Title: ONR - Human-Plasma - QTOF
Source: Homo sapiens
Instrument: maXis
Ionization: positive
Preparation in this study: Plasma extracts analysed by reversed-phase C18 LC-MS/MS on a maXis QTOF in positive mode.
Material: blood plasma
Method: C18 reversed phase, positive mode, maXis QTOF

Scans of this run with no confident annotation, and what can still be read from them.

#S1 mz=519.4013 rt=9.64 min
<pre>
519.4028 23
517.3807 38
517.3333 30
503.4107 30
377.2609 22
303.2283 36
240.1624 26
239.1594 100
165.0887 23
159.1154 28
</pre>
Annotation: Ion formula probably C32H55O5+. This scan alone may not settle the call. Much of the strong signal is not assigned to this ion.

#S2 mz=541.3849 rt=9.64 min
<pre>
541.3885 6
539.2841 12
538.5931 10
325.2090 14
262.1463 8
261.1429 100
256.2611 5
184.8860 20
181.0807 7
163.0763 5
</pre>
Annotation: Ion formula probably C32H54NaO5+. Another ion of the same compound would help confirm this. Confidence 0.69.
Peak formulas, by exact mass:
541.3885 C32H54NaO5+ (precursor)
325.2090 C20H30NaO2+
261.1429 C14H22NaO3+
181.0807 C8H14NaO3+

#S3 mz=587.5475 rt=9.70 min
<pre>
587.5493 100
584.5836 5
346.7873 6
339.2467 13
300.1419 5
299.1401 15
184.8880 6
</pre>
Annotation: Composition C36H72N2NaO2+; not identified further. Another ion of the same compound would help confirm this.

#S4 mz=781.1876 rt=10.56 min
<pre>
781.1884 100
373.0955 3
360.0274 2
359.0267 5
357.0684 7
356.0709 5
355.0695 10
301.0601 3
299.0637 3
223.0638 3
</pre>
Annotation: Reads as siloxane background ion. Confidence 0.95.

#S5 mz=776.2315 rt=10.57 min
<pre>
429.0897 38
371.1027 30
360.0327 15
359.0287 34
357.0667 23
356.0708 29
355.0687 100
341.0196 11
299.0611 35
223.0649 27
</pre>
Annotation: Reads as siloxane background ion. Confidence 0.95.

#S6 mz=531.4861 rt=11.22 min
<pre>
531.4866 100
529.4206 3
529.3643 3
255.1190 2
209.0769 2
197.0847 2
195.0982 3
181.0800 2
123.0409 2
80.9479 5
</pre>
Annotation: Composition C32H64N2NaO2+; not identified further. Another ion of the same compound would help confirm this.

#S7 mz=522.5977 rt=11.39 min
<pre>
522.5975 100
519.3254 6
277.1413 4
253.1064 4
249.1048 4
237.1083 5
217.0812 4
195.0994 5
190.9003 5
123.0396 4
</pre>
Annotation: Ion formula probably C36H76N+. This scan alone may not settle the call.

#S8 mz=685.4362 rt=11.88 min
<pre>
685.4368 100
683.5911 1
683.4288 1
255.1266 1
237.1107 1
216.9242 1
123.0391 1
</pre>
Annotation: Composition C42H63NaO4P+; not identified further. Another ion of the same compound would help confirm this.
